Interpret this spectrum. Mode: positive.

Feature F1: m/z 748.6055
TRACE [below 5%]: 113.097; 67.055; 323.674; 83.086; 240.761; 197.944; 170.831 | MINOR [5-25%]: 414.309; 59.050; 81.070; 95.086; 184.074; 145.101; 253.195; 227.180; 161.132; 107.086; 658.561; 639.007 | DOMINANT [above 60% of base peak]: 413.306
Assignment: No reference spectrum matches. No confident formula. Fragments with one fitting formula: 161.132 C12H17+, 145.101 C11H13+, 107.086 C8H11+, 95.086 C7H11+, 81.070 C6H9+, 59.050 C3H7O+. Eluted at 374 s.

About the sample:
Species: Homo sapiens
Instrument: Q Exactive
Sample: extract: ethanol-water (9:1); material: feces; time: day 8; method: C18 reverse phase, positive ESI, Q Exactive
Accession: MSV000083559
